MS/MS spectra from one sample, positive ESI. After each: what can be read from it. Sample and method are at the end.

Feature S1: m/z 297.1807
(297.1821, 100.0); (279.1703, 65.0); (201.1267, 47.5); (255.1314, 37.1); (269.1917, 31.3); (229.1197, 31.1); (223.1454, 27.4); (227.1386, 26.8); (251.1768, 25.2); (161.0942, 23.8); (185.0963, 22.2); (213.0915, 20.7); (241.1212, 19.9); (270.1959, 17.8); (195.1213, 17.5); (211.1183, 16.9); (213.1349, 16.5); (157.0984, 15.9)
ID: Precursor loses H2O to 279.1703, C3H6 to 255.1314, CH2O2 to 251.1768, C5H8 to 229.1197. Ranked ion formulas (unconfirmed): C15H25N2O4+ 0.89. If right, neutral C15H24N2O4, [M+H]+. Under C15H25N2O4+: fragment formulas: 279.1703 C15H23N2O3+, 255.1314 C12H19N2O4+, 251.1768 C14H23N2O2+, 227.1386 C11H19N2O3+, 223.1454 C12H19N2O2+, 201.1267 C14H17O+, 185.0963 C13H13O+, 161.0942 C11H13O+, 157.0984 C7H13N2O2+. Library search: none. RT 614 s.

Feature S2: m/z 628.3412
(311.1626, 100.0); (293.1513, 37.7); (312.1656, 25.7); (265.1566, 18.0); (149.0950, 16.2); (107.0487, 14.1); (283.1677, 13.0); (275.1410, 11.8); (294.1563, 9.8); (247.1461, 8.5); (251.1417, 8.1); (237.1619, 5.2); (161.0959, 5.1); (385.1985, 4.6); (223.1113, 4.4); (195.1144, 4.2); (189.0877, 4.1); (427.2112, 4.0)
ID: Ion formula probably C35H50NO9+. This ion alone may not settle the call. (p = 0.90). RT 620 s.
Assigned peaks: 385.1985 C23H29O5+; 311.1626 C20H23O3+; 293.1513 C20H21O2+; 283.1677 C19H23O2+; 275.1410 C20H19O+; 265.1566 C19H21O+; 251.1417 C18H19O+; 247.1461 C19H19+; 237.1619 C18H21+; 223.1113 C16H15O+; 195.1144 C15H15+; 161.0959 C11H13O+; 149.0950 C10H13O+; 107.0487 C7H7O+

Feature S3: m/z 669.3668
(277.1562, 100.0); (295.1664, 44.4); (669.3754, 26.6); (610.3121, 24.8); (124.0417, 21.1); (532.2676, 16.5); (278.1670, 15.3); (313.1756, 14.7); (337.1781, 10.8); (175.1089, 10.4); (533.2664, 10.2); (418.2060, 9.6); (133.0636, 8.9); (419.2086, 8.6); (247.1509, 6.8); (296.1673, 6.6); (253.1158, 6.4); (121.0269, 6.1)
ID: Ion formula probably C37H53N2O9+. This ion alone may not settle the call. (p = 0.63). RT 622 s.
Assigned peaks: 669.3754 C37H53N2O9+ precursor; 418.2060 C19H32NO9+; 253.1158 C12H17N2O4+; 247.1509 C12H23O5+; 175.1089 C7H15N2O3+; 133.0636 C9H9O+; 121.0269 C7H5O2+

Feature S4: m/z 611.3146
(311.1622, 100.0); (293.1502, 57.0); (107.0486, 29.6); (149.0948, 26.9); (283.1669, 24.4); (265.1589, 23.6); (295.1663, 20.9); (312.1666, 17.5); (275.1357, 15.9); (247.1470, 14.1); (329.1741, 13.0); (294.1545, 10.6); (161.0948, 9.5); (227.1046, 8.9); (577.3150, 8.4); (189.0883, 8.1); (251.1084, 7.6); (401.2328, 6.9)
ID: Ion C35H47O9+, likely [M+H]+ of C35H46O9; structure open. A better scan would help confirm this. (p = 0.74). RT 623 s.
Assigned peaks: 401.2328 C24H33O5+; 329.1741 C20H25O4+; 311.1622 C20H23O3+; 295.1663 C20H23O2+; 293.1502 C20H21O2+; 283.1669 C19H23O2+; 265.1589 C19H21O+; 251.1084 C17H15O2+; 247.1470 C19H19+; 227.1046 C15H15O2+; 189.0883 C12H13O2+; 161.0948 C11H13O+; 149.0948 C10H13O+; 107.0486 C7H7O+

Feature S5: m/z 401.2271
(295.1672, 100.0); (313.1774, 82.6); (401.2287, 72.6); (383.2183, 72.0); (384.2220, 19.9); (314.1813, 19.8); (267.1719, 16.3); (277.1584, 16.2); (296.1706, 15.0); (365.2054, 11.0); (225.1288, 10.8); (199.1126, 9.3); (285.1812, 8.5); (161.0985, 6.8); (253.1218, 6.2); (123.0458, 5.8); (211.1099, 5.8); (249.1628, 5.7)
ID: Ion formula probably C24H31O5+. The selected precursor is its M+2 isotope peak. (p = 0.58). RT 630 s.

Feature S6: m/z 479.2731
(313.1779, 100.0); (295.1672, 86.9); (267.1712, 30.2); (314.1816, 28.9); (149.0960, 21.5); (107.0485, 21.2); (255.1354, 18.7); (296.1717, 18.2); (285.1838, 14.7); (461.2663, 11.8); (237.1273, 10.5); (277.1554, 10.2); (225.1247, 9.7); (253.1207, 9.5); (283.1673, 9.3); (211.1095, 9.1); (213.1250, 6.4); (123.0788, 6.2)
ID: Ion C30H39O5+, likely [M+H]+ of C30H38O5; structure open. (p = 0.78). RT 637 s.
Assigned peaks: 461.2663 C30H37O4+ (H2O lost); 313.1779 C20H25O3+ (C10H14O2 lost); 295.1672 C20H23O2+ (C10H16O3 lost); 285.1838 C19H25O2+ (C11H14O3 lost); 283.1673 C19H23O2+ (C11H16O3 lost); 277.1554 C20H21O+; 267.1712 C19H23O+; 255.1354 C17H19O2+; 253.1207 C17H17O2+; 237.1273 C17H17O+; 225.1247 C16H17O+; 213.1250 C15H17O+; 211.1095 C15H15O+; 149.0960 C10H13O+; 123.0788 C8H11O+; 107.0485 C7H7O+

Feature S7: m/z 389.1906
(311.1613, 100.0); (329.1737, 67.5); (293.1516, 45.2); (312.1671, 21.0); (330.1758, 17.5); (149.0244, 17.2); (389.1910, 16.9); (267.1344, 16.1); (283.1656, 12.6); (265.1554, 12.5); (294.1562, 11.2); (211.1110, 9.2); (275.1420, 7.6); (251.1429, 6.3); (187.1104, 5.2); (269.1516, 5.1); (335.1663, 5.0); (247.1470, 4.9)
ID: Ion C22H29O6+, likely [M+H]+ of C22H28O6; structure open. (p = 0.71). RT 644 s.
Assigned peaks: 389.1910 C22H29O6+ precursor; 335.1663 C22H23O3+ (3 H2O lost); 329.1737 C20H25O4+ (C2H4O2 lost); 311.1613 C20H23O3+ (C2H6O3 lost); 293.1516 C20H21O2+ (C2H8O4 lost); 283.1656 C19H23O2+ (C3H6O4 lost); 275.1420 C20H19O+ (C2H10O5 lost); 269.1516 C18H21O2+ (C4H8O4 lost); 267.1344 C18H19O2+ (C4H10O4 lost); 265.1554 C19H21O+ (C3H8O5 lost); 251.1429 C18H19O+ (C4H10O5 lost); 247.1470 C19H19+ (C3H10O6 lost); 211.1110 C15H15O+ (C7H14O5 lost); 187.1104 C13H15O+; 149.0244 C8H5O3+

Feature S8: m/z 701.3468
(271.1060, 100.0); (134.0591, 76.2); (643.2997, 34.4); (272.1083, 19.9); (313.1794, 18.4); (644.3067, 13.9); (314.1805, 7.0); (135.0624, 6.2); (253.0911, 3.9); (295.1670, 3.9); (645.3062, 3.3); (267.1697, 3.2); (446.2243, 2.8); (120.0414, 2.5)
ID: Formula: undetermined. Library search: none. RT 647 s.

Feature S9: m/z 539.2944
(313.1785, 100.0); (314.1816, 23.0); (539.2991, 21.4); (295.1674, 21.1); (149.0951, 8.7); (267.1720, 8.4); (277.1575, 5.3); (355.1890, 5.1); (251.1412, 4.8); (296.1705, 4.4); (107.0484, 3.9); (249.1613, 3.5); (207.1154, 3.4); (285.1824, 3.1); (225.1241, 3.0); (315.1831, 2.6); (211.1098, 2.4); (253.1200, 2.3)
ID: Ranked ion formulas (unconfirmed): C25H48O10P+ 0.09. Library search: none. RT 652 s.

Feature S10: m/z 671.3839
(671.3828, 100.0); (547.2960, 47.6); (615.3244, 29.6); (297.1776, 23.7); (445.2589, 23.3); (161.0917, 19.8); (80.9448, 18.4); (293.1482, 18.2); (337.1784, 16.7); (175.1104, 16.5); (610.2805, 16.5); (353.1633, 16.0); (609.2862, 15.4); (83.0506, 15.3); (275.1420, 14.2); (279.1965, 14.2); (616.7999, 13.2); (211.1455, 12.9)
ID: Precursor loses C4H8 to 615.3244. Small ions: 83.0506 C5H7O+. Formula: undetermined. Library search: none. RT 662 s.

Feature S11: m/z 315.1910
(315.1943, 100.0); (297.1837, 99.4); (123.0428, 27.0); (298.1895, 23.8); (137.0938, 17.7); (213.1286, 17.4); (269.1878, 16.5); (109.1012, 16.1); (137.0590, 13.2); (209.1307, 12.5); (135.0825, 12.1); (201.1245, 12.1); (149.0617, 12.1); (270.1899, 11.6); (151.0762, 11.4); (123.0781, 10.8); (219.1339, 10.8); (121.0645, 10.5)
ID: Ranked ion formulas (unconfirmed): C18H28NaO3+ 0.10. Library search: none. RT 666 s.

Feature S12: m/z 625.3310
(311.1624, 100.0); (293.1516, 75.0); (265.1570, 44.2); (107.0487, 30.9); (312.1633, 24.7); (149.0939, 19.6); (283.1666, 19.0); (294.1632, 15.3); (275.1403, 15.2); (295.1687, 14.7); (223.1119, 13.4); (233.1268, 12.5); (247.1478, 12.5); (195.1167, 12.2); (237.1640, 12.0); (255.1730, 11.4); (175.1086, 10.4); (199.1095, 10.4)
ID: Ion C36H49O9+, likely [M+H]+ of C36H48O9; structure open. A better scan would help confirm this. (p = 0.70). RT 669 s.
Assigned peaks: 311.1624 C20H23O3+; 295.1687 C20H23O2+; 293.1516 C20H21O2+; 283.1666 C19H23O2+; 275.1403 C20H19O+; 265.1570 C19H21O+; 255.1730 C18H23O+; 247.1478 C19H19+; 237.1640 C18H21+; 223.1119 C16H15O+; 199.1095 C14H15O+; 195.1167 C15H15+; 107.0487 C7H7O+

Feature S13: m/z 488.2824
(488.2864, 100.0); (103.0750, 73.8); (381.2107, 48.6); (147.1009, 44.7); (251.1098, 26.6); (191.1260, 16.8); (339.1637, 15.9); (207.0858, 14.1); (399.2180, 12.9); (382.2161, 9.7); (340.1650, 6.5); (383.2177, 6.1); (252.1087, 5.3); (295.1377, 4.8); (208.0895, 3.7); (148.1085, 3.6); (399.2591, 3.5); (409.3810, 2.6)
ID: Ranked ion formulas (unconfirmed): C24H42NO9+ 0.14. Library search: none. RT 680 s.

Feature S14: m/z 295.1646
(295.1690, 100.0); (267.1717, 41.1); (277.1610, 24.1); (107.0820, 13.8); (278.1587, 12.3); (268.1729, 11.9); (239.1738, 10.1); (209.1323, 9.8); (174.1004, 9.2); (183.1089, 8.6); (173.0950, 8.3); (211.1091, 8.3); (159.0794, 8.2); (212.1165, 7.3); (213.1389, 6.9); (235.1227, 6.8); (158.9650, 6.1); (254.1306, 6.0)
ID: Precursor loses CO to 267.1717. Formula: undetermined. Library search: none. RT 684 s.

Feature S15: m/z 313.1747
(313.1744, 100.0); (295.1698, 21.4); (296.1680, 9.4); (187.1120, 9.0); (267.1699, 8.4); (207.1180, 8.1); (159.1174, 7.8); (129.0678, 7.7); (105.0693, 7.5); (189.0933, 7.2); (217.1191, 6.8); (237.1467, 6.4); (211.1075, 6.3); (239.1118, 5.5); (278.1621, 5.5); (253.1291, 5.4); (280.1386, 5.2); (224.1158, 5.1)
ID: Precursor loses CH2O2 to 267.1699. Formula: undetermined. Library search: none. RT 689 s.

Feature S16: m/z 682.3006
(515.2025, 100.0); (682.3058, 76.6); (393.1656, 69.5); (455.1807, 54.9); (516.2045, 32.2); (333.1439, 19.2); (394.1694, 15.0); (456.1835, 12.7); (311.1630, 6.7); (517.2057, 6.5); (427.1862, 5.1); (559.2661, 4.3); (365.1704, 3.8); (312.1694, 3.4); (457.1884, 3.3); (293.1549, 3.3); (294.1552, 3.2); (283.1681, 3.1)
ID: Ranked ion formulas (unconfirmed): C40H44NO9+ 0.10. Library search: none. RT 695 s.

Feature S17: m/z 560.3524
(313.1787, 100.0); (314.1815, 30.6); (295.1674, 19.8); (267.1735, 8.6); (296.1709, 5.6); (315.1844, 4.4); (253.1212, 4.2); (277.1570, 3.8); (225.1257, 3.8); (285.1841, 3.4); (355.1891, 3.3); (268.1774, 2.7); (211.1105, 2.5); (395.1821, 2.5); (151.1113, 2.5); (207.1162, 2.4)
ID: Ion formula probably C32H50NO7+. (p = 0.65). RT 697 s.
Assigned peaks: 313.1787 C20H25O3+; 295.1674 C20H23O2+; 267.1735 C19H23O+; 253.1212 C17H17O2+

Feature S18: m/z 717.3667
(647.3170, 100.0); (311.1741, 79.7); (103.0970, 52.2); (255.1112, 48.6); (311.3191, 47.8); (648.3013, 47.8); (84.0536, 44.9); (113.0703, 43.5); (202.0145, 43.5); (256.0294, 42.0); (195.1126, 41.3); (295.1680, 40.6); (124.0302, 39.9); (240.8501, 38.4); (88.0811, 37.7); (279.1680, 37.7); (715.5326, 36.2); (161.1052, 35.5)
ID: Small ions: 103.0970 C3H11N4+, 84.0536 C3H6N3+. Formula: undetermined. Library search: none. RT 697 s.

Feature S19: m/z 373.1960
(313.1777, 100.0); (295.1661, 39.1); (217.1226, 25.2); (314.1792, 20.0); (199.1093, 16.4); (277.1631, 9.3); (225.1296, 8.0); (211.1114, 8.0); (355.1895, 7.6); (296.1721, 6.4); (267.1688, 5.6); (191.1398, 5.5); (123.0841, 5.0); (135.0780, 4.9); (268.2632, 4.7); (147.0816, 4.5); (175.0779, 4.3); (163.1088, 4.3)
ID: Ion formula probably C22H29O5+. (p = 0.55). RT 700 s.
Assigned peaks: 355.1895 C22H27O4+ (H2O lost); 313.1777 C20H25O3+ (C2H4O2 lost); 295.1661 C20H23O2+ (C2H6O3 lost); 217.1226 C14H17O2+ (C8H12O3 lost); 211.1114 C15H15O+ (C7H14O4 lost); 199.1093 C14H15O+ (C8H14O4 lost); 147.0816 C10H11O+

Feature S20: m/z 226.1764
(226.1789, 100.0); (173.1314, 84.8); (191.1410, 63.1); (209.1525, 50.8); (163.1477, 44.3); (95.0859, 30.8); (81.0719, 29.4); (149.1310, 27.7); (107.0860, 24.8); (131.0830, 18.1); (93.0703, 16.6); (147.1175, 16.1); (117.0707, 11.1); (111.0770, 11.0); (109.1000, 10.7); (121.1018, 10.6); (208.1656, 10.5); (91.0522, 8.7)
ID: Precursor loses H2O to 208.1656. Formula: undetermined. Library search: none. RT 700 s.

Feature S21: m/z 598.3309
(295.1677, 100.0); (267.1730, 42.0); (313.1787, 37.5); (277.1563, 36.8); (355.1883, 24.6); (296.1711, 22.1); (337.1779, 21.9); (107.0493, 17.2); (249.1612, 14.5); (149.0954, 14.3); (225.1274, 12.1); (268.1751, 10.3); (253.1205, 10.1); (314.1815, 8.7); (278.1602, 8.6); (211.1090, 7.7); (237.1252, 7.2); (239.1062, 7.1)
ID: Ion formula probably C34H48NO8+. (p = 0.59). RT 703 s.
Assigned peaks: 355.1883 C22H27O4+; 337.1779 C22H25O3+; 313.1787 C20H25O3+; 295.1677 C20H23O2+; 277.1563 C20H21O+; 267.1730 C19H23O+; 253.1205 C17H17O2+; 249.1612 C19H21+; 239.1062 C16H15O2+; 237.1252 C17H17O+; 225.1274 C16H17O+; 211.1090 C15H15O+; 149.0954 C10H13O+; 107.0493 C7H7O+

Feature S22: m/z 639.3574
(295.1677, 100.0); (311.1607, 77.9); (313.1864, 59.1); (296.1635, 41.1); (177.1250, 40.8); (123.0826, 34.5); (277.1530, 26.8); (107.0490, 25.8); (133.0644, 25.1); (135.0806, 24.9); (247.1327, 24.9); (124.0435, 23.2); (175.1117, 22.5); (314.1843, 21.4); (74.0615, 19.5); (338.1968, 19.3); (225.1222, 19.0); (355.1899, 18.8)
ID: Ion formula probably C36H51N2O8+. This ion alone may not settle the call. (p = 0.60). RT 704 s.
Assigned peaks: 338.1968 C18H28NO5+; 313.1864 C13H29O8+; 296.1635 C19H22NO2+; 277.1530 C15H21N2O3+; 247.1327 C15H19O3+; 225.1222 C11H17N2O3+; 175.1117 C12H15O+; 135.0806 C9H11O+; 133.0644 C9H9O+; 107.0490 C7H7O+; 74.0615 C3H8NO+

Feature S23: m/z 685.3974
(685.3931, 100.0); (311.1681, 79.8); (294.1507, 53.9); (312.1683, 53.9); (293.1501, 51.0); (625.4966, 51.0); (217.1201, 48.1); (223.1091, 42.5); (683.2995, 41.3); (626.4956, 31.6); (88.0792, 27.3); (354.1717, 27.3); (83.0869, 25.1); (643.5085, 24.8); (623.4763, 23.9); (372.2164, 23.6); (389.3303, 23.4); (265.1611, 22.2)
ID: Small ions: 83.0869 C6H11+. Formula: undetermined. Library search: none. RT 707 s.

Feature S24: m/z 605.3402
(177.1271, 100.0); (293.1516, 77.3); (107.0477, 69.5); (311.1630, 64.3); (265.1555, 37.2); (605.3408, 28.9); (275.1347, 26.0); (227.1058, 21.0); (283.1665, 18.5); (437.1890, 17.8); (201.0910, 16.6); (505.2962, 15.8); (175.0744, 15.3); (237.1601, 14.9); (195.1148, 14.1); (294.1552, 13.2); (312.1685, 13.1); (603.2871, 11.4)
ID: Ion formula probably C37H49O7+. (p = 0.64). RT 717 s.
Assigned peaks: 605.3408 C37H49O7+ precursor; 505.2962 C32H41O5+ (C5H8O2 lost); 311.1630 C20H23O3+; 293.1516 C20H21O2+; 283.1665 C19H23O2+; 265.1555 C19H21O+; 227.1058 C15H15O2+; 201.0910 C13H13O2+; 195.1148 C15H15+; 177.1271 C12H17O+; 175.0744 C11H11O2+; 107.0477 C7H7O+

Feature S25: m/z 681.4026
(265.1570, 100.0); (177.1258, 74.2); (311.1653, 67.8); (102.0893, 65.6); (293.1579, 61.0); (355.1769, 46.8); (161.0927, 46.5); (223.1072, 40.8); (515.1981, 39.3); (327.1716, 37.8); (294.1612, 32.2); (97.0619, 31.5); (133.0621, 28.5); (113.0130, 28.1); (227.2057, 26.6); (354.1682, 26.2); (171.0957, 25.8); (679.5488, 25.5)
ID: Ion formula probably C39H57N2O8+. This ion alone may not settle the call. (p = 0.73). RT 718 s.
Assigned peaks: 354.1682 C21H24NO4+; 311.1653 C20H23O3+; 293.1579 C13H25O7+; 223.1072 C11H15N2O3+; 177.1258 C12H17O+; 161.0927 C6H13N2O3+; 133.0621 C4H9N2O3+; 102.0893 C5H12NO+

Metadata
Mass spectrometer: Maxis II q-TOF
Preparation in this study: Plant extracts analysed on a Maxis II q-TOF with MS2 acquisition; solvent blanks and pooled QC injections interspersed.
Run type: pooled QC
Data set: Various plant parts
